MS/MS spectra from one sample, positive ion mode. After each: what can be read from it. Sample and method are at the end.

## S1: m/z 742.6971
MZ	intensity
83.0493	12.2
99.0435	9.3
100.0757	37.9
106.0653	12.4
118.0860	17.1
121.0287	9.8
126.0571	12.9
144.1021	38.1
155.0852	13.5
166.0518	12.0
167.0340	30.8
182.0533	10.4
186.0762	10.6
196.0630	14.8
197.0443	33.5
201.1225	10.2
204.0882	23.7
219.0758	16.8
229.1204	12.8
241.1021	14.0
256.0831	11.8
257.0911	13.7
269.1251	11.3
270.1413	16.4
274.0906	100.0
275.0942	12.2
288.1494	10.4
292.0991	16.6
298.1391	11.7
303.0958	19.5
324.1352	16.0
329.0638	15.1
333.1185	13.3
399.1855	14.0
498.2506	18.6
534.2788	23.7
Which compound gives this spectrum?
Low-mass fragments fit 155.0852 C12H11+, 144.1021 C7H14NO2+, 118.0860 C5H12NO2+, 106.0653 C7H8N+, 100.0757 C5H10NO+, 83.0493 C5H7O+. No formula scored well. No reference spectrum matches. Elutes at 1.5 min.

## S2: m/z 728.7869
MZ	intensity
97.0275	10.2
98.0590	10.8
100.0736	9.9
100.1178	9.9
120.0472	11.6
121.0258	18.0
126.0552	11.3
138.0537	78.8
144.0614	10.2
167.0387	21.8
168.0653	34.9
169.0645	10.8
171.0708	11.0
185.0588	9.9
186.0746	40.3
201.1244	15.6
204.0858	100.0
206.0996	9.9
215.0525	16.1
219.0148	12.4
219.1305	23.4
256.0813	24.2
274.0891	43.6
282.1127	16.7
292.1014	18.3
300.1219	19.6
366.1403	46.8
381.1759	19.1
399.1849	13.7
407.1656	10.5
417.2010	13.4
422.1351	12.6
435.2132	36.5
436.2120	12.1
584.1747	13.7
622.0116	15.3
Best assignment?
Low-mass fragments fit 168.0653 C8H10NO3+, 126.0552 C6H8NO2+. No formula scored well. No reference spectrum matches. Elutes at 1.1 min.

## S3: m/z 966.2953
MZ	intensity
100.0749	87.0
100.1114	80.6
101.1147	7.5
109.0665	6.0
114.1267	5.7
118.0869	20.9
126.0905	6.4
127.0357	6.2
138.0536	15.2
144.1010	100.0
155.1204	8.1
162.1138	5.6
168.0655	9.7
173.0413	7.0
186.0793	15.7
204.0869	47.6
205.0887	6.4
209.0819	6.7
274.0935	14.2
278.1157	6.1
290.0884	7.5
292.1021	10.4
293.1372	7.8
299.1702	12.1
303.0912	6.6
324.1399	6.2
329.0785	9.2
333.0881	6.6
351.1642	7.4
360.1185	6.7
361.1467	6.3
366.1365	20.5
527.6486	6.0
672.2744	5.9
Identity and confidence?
Low-mass fragments fit 168.0655 C8H10NO3+, 100.1114 C6H14N+. No formula scored well. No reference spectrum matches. Elutes at 1.7 min.

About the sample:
Organism: Mus musculus
Mass spectrometer: impact
Study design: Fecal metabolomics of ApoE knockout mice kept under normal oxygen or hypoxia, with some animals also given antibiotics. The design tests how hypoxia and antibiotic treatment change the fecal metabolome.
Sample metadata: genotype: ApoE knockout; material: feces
Dataset: ApoE-Knockout Mice Hypoxia Antibiotics
MassIVE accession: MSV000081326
